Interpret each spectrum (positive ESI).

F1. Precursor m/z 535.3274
80.0551|12%; 87.0443|13% = C4H7O2+; 89.0601|82%; 90.0627|5%; 102.0682|23%; 111.0737|5%; 117.0916|4% = C6H13O2+; 124.0814|23%; 131.0702|4% = C6H11O3+; 133.0864|100%; 134.0894|6%; 144.0777|4%; 146.0947|17%; 155.0998|34%; 164.1051|4%; 166.0909|7%; 168.1075|8%; 175.0974|4%; 177.1129|65%; 178.1164|4%; 188.1042|5%; 190.1219|4%; 199.1269|22%; 210.1170|2%; 219.1214|2%; 221.1396|29%; 232.1308|2%; 243.1526|10%; 254.1429|2%; 265.1658|9%; 309.1904|3%; 371.2264|2%
ID: Tentative composition C30H47O8+. A better scan would help confirm this. (p = 0.79). Retention 3.8 min.

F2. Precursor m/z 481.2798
99.0441|14% = C5H7O2+; 131.0860|4% = C10H11+; 139.0761|5%; 145.1017|4% = C11H13+; 147.1190|4%; 159.1165|5% = C12H15+; 161.0985|4%; 171.1169|8% = C13H15+; 173.0954|4% = C12H13O+; 197.1327|4% = C15H17+; 199.1503|4%; 211.1129|7%; 213.1311|4%; 217.1252|4%; 223.1476|5% = C17H19+; 227.1453|5%; 233.1540|5% = C15H21O2+; 245.1562|4%; 251.1410|4% = C18H19O+; 269.1517|6%; 349.1782|4% = C23H25O3+ loss of C3H16O5; 367.1911|5% = C23H27O4+ loss of C3H14O4; 367.2245|7% = C24H31O3+ loss of C2H10O5; 381.2436|4% = C25H33O3+ loss of CH8O5; 403.2459|5% = C24H35O5+ loss of C2H6O3; 409.2384|13% = C26H33O4+ loss of H8O4; 421.2567|12% = C24H37O6+ loss of C2H4O2; 422.2622|4%; 427.2479|22% = C26H35O5+ loss of 3 H2O; 428.2498|7%; 435.2746|5% = C25H39O6+ loss of CH2O2; 445.2591|17% = C26H37O6+ loss of 2 H2O; 463.2682|67% = C26H39O7+ loss of H2O; 464.2750|23% = C26H40O7+•; 465.2804|5%; 481.2798|100% = precursor
ID: C26H41O8+; most likely C26H40O8 as [M+H]+. No structure assigned. (p = 0.78). Retention 3.8 min.

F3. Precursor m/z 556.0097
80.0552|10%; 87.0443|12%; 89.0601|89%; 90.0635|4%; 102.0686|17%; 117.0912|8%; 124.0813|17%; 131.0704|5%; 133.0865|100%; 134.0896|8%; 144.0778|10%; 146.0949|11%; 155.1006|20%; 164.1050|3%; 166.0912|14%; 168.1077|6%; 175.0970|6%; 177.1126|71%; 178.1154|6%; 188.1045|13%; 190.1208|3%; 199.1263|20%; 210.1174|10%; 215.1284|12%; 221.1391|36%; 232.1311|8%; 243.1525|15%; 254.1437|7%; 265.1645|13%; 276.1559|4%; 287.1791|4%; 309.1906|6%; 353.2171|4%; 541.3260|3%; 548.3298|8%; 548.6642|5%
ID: Small ions: 131.0704 C6H11O3+, 117.0912 C6H13O2+, 89.0601 C4H9O2+, 87.0443 C4H7O2+. Retention 3.8 min.

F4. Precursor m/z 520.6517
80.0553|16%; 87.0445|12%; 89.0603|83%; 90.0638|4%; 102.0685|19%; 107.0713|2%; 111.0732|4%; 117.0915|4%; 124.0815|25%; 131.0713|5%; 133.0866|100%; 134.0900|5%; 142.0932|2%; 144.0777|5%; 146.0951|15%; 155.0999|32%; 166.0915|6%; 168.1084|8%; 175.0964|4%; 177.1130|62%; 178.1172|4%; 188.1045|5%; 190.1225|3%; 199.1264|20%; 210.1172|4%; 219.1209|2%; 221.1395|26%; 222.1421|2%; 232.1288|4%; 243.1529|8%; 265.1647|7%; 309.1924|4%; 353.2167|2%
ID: Small ions: 89.0603 C4H9O2+, 87.0445 C4H7O2+. Retention 3.8 min.

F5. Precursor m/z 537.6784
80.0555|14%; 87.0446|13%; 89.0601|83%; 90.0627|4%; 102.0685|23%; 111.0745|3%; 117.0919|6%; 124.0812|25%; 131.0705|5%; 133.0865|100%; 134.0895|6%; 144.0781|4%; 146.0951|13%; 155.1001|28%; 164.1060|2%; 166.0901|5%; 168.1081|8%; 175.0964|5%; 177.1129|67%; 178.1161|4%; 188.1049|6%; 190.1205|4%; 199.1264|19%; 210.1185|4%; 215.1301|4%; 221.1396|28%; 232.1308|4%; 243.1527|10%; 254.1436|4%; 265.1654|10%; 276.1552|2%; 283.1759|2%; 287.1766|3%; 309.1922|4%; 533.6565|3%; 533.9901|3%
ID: Small ions: 131.0705 C6H11O3+, 89.0601 C4H9O2+, 87.0446 C4H7O2+. Retention 3.8 min.

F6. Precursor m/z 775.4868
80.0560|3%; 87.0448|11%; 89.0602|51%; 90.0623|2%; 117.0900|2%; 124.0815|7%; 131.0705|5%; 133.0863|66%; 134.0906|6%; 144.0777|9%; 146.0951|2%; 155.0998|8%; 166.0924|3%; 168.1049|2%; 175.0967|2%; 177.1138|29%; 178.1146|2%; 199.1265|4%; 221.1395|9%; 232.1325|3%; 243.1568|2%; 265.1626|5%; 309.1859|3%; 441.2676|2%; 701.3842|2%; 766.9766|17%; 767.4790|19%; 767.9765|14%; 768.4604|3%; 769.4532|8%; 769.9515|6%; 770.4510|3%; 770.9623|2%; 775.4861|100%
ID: Small ions: 131.0705 C6H11O3+, 89.0602 C4H9O2+, 87.0448 C4H7O2+. Retention 3.8 min.

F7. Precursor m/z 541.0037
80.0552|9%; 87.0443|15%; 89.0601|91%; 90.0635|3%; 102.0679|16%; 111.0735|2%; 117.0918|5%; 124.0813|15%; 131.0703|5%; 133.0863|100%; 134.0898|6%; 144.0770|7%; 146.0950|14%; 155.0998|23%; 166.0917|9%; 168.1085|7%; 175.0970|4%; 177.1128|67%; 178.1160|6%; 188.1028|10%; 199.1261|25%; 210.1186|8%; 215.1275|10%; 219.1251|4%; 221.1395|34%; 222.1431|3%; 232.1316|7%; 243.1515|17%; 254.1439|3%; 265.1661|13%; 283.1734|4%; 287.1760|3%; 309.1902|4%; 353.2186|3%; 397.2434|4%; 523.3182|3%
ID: Small ions: 89.0601 C4H9O2+, 87.0443 C4H7O2+. Retention 3.8 min.

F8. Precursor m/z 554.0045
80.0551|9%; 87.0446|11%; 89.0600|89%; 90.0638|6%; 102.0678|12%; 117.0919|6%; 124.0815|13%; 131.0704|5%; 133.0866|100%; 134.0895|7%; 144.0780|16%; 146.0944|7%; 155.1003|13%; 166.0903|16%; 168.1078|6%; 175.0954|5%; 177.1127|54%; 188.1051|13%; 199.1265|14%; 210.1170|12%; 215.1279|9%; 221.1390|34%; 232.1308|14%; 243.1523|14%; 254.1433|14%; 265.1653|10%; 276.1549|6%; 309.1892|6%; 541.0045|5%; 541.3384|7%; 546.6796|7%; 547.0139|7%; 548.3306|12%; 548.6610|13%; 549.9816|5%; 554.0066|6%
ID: Small ions: 131.0704 C6H11O3+, 89.0600 C4H9O2+, 87.0446 C4H7O2+. Retention 3.8 min.

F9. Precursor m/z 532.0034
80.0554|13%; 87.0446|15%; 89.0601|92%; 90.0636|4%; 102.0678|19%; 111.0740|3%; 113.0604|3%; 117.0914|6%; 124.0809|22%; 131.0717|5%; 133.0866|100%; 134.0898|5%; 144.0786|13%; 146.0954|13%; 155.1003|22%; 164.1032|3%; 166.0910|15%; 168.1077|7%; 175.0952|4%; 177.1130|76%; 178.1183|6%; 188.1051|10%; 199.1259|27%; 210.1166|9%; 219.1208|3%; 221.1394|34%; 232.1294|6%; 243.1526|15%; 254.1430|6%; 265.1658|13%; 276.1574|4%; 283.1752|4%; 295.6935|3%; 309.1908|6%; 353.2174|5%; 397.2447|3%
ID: Small ions: 146.0954 C10H12N+, 117.0914 C6H13O2+, 89.0601 C4H9O2+, 87.0446 C4H7O2+. Retention 3.8 min.

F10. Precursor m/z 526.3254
80.0552|11%; 87.0445|10% = C4H7O2+; 89.0602|89% = C4H9O2+; 90.0630|4%; 102.0683|15%; 117.0914|6% = C6H13O2+; 124.0813|20%; 131.0705|6% = C6H11O3+; 133.0865|100%; 134.0896|5%; 144.0777|11%; 146.0952|13% = C10H12N+; 155.1000|23%; 166.0912|17%; 168.1080|8%; 175.0964|6% = C8H15O4+; 177.1131|73%; 178.1158|5%; 188.1048|16%; 190.1211|3%; 199.1266|25%; 210.1172|13%; 219.1226|4%; 221.1393|39%; 222.1441|3%; 232.1302|13%; 243.1525|16%; 254.1432|7%; 265.1653|12% = C12H25O6+; 276.1573|4% = C16H22NO3+; 283.1758|4%; 309.1917|4%; 353.2167|4% = C16H33O8+ loss of C8H15NO3; 518.9804|3%; 519.3152|4%; 520.6339|3%
ID: Tentative composition C24H48NO11+. A better scan would help confirm this. (p = 0.67). Retention 3.8 min.

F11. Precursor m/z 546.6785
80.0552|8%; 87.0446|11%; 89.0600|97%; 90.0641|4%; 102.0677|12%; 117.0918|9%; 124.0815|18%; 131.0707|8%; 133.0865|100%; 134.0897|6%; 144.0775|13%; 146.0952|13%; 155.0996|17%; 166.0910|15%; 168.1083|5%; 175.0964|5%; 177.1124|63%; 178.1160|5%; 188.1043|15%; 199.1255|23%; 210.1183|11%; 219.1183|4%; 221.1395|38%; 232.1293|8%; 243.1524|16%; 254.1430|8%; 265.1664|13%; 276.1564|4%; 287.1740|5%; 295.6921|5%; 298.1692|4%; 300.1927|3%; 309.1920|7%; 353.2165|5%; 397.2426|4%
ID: Small ions: 131.0707 C6H11O3+, 117.0918 C6H13O2+, 89.0600 C4H9O2+, 87.0446 C4H7O2+. Retention 3.8 min.

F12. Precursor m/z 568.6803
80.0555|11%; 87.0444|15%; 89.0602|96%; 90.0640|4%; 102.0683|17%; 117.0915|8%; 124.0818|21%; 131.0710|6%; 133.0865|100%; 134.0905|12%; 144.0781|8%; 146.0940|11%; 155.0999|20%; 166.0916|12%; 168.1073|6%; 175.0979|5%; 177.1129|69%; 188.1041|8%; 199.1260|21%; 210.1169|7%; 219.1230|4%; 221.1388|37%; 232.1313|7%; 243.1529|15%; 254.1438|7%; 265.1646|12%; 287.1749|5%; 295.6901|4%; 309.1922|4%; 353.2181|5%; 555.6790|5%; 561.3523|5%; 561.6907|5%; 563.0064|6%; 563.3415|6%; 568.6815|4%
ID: Small ions: 131.0710 C6H11O3+, 117.0915 C6H13O2+, 89.0602 C4H9O2+, 87.0444 C4H7O2+. Retention 3.9 min.

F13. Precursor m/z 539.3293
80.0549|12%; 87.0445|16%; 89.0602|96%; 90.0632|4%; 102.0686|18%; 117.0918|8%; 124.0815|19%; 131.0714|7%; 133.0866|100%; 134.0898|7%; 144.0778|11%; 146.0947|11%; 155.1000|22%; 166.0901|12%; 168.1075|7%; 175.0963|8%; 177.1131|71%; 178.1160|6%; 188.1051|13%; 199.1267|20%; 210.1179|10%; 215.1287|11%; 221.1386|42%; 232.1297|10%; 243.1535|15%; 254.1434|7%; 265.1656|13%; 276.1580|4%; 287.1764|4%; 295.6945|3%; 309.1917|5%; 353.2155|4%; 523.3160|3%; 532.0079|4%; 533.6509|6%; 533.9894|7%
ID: Small ions: 89.0602 C4H9O2+, 87.0445 C4H7O2+. Retention 3.8 min.

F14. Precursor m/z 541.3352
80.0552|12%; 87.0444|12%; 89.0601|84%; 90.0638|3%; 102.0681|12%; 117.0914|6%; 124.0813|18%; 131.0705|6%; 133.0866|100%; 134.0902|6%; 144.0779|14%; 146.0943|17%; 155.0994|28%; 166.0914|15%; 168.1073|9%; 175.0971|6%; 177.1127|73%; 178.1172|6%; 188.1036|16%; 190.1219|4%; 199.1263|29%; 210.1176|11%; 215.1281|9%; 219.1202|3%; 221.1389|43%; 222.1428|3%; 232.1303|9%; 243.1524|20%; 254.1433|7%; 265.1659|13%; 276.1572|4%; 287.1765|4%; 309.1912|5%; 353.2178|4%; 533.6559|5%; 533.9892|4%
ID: Small ions: 131.0705 C6H11O3+, 117.0914 C6H13O2+, 89.0601 C4H9O2+, 87.0444 C4H7O2+. Retention 3.8 min.

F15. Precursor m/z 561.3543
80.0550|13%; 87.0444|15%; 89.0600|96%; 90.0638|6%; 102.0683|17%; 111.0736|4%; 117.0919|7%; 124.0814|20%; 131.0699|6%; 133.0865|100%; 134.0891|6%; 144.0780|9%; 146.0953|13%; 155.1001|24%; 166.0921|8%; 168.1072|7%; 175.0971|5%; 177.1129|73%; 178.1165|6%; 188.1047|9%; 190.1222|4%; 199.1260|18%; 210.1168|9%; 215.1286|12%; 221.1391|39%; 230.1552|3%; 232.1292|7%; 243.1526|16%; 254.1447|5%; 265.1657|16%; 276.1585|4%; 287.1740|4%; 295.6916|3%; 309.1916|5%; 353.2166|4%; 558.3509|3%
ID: Small ions: 146.0953 C10H12N+, 89.0600 C4H9O2+, 87.0444 C4H7O2+. Retention 3.9 min.

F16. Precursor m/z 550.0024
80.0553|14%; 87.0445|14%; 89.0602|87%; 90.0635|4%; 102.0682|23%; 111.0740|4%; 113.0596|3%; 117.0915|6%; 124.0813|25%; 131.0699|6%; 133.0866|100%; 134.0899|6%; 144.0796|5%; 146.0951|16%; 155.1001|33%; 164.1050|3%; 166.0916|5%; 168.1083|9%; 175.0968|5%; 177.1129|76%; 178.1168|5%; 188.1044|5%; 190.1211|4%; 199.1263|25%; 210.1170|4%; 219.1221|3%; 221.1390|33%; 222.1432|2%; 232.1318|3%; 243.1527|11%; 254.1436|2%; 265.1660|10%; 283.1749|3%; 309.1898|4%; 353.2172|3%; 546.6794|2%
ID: Small ions: 117.0915 C6H13O2+, 89.0602 C4H9O2+, 87.0445 C4H7O2+. Retention 3.8 min.

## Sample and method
Species: Homo sapiens
Mass spectrometer: maXis
Study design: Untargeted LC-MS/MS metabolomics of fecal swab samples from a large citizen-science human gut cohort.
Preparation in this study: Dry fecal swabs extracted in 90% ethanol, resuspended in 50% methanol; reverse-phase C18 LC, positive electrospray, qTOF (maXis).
Material: feces
Extract: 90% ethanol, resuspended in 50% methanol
Title: AmericanGut3K dataset
Keywords: Fecal
MassIVE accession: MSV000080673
